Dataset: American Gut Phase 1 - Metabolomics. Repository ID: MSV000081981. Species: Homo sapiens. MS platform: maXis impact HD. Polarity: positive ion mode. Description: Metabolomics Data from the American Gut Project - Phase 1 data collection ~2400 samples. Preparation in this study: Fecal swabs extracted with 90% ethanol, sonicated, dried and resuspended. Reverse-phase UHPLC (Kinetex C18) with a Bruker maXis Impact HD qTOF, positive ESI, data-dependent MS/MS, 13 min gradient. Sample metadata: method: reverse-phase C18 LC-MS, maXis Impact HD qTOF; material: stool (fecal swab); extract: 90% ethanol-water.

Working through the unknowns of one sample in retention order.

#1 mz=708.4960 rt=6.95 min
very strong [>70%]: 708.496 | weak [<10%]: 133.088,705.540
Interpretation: Likely the lipid PC O-32:6 (C40H70NO7P, [M+H]+). This scan alone may not settle the call.

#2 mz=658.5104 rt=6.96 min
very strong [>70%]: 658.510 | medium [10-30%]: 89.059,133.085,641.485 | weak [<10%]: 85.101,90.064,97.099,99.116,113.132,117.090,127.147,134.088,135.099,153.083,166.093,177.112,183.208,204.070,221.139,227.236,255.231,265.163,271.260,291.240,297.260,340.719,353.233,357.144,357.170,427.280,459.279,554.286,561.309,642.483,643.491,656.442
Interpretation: Tentatively C13-Alcohol-10-ethoxylate, CCCCCCCCCCCCCOCCOCCOCCOCCOCCOCCOCCOCCOCCOCCO or a related isomer (C33H68O11, [M+NH4]+). Class: Organooxygen compounds.
Structure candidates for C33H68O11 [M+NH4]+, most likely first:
- C13-Alcohol-10-ethoxylate, CCCCCCCCCCCCCOCCOCCOCCOCCOCCOCCOCCOCCOCCOCCO: 40%
- CC(C)CCCCCCCCCCOCCOCCOCCOCCOCCOCCOCCOCCOCCOCCO: 7%
- none of these: 53%
Assigned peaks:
- m/z 658.510 precursor
- m/z 641.485 C33H69O11+ loss of NH3
- m/z 459.279 C20H43O11+
- m/z 265.163 C12H25O6+
- m/z 227.236 C15H31O+
- m/z 221.139 C10H21O5+
- m/z 177.112 C8H17O4+
- m/z 133.085 C6H13O3+
- m/z 127.147 C9H19+
- m/z 117.090 C6H13O2+
- m/z 113.132 C8H17+
- m/z 99.116 C7H15+
- m/z 89.059 C4H9O2+
- m/z 85.101 C6H13+

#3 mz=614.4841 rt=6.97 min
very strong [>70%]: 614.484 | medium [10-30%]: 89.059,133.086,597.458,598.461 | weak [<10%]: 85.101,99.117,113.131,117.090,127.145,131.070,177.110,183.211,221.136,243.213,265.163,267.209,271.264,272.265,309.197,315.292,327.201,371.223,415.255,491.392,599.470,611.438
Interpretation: Tentatively CCCCCCCCCCCCCOCCOCCOCCOCCOCCOCCOCCOCCOCCO or a related isomer (C31H64O10, [M+NH4]+).
Structure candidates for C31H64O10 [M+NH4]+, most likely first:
- CCCCCCCCCCCCCOCCOCCOCCOCCOCCOCCOCCOCCOCCO: 37%
- CC(C)CCCCCCCCCCOCCOCCOCCOCCOCCOCCOCCOCCOCCO: 6%
- CCCCCCCCCCC(C)COCCOCCOCCOCCOCCOCCOCCOCCOCCO: 4%
- none of these: 53%
Assigned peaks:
- m/z 614.484 precursor
- m/z 597.458 C31H65O10+ loss of NH3
- m/z 271.264 C17H35O2+
- m/z 267.209 C20H27+
- m/z 265.163 C12H25O6+
- m/z 221.136 C10H21O5+
- m/z 183.211 C13H27+
- m/z 133.086 C6H13O3+
- m/z 117.090 C6H13O2+
- m/z 89.059 C4H9O2+
- m/z 85.101 C6H13+

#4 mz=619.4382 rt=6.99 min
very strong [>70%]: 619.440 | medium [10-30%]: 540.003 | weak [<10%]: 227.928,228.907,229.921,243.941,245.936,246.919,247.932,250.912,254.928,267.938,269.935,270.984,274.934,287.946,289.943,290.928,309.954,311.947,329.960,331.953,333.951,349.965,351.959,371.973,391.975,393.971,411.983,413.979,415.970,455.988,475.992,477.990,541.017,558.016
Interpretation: Ion formula probably C31H64NaO10+. This ion alone may not settle the call.

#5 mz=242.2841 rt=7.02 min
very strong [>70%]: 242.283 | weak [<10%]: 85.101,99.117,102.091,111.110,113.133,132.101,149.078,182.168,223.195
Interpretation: Ion formula C16H36N+; adduct and structure open.

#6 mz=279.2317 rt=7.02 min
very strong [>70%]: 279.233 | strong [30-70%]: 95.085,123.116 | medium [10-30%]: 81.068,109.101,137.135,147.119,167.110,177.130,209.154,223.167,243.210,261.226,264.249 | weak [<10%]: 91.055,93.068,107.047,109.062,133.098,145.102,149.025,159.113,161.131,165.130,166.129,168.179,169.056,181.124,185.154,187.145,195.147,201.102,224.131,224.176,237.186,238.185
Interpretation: Precursor loses 2 H2O to 243.210, C4H8 to 223.167. By mass alone: 161.131 C12H17+, 123.116 C9H15+, 109.101 C8H13+, 95.085 C7H11+.

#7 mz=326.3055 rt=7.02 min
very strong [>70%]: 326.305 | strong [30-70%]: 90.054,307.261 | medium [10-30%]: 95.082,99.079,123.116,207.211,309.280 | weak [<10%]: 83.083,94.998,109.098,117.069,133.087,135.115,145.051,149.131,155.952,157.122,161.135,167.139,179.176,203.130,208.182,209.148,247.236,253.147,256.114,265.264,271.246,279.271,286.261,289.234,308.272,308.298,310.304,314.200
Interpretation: Ion formula C20H40NO2+; adduct and structure open.

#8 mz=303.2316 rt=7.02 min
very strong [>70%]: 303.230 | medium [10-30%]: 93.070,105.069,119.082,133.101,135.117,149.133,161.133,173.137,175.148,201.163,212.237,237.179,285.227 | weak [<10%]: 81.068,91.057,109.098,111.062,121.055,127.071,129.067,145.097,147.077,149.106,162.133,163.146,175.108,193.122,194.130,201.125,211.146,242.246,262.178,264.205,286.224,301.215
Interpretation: Ion formula C20H31O2+; adduct and structure open.

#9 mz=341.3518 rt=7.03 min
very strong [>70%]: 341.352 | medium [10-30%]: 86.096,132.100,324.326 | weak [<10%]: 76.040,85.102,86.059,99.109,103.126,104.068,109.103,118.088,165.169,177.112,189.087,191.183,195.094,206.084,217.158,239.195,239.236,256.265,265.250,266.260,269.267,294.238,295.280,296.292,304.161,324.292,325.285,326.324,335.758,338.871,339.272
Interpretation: Ion C21H45N2O+, likely [M+H]+ of C21H44N2O; structure open. Class: Fatty Acyls.
Assigned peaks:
- m/z 341.352 precursor
- m/z 324.326 C21H42NO+ loss of NH3
- m/z 239.236 C16H31O+
- m/z 86.096 C5H12N+
- m/z 86.059 C4H8NO+

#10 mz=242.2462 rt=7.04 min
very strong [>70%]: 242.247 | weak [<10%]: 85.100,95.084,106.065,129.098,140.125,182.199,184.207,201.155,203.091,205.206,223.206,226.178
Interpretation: Ion formula C15H32NO+; adduct and structure open. This scan alone may not settle the call.

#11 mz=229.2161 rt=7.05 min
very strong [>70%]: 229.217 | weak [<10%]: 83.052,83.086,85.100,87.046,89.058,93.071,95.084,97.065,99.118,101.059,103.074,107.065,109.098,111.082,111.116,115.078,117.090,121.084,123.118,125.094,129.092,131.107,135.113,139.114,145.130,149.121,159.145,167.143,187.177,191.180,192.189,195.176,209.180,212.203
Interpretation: Ion formula C14H29O2+; adduct and structure open. This scan alone may not settle the call.

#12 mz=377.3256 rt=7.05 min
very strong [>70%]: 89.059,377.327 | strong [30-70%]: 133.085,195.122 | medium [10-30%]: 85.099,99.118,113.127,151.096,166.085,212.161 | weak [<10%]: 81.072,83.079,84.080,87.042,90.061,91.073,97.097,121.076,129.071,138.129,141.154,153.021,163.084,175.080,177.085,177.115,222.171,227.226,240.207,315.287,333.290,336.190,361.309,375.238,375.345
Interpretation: Ion C21H45O5+, likely [M+H]+ of C21H44O5; structure open. This scan alone may not settle the call.
Structure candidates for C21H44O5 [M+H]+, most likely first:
- 2-[2-[2-(2-tridecoxyethoxy)ethoxy]ethoxy]ethanol, CCCCCCCCCCCCCOCCOCCOCCOCCO: 24%
- none of these: 76%
Assigned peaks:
- m/z 377.327 precursor
- m/z 315.287 C19H39O3+ loss of C2H6O2
- m/z 195.122 C8H19O5+
- m/z 151.096 C6H15O4+

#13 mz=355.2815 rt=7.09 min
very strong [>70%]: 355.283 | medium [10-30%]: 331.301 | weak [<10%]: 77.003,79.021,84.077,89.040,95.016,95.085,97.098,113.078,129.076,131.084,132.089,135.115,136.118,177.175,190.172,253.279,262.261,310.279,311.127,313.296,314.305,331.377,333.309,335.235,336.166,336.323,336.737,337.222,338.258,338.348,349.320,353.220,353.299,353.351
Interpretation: By mass alone: 131.084 C10H11+, 95.085 C7H11+.

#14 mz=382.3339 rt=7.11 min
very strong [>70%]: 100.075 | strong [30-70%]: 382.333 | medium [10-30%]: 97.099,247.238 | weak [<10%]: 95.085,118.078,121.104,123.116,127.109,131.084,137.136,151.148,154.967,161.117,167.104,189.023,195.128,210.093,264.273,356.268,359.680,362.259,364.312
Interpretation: By mass alone: 161.117 C8H17O3+, 151.148 C11H19+, 123.116 C9H15+, 95.085 C7H11+.

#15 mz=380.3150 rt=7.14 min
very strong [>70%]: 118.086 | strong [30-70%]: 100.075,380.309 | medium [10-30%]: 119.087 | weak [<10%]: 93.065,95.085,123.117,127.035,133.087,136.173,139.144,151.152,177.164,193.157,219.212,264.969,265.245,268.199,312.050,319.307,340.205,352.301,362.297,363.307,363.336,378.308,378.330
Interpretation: Ion C23H42NO3+, likely [M+H]+ of C23H41NO3; structure open. Class: Carboxylic acids and derivatives.
Assigned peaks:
- m/z 193.157 C13H21O+
- m/z 123.117 C9H15+
- m/z 118.086 C5H12NO2+
- m/z 100.075 C5H10NO+
- m/z 95.085 C7H11+

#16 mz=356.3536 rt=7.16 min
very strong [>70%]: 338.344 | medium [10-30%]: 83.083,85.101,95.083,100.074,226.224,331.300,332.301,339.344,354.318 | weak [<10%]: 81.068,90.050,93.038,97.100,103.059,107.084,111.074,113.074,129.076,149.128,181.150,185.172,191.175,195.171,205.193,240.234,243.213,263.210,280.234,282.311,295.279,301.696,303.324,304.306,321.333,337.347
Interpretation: Ion formula C22H46NO2+; adduct and structure open. This scan alone may not settle the call.
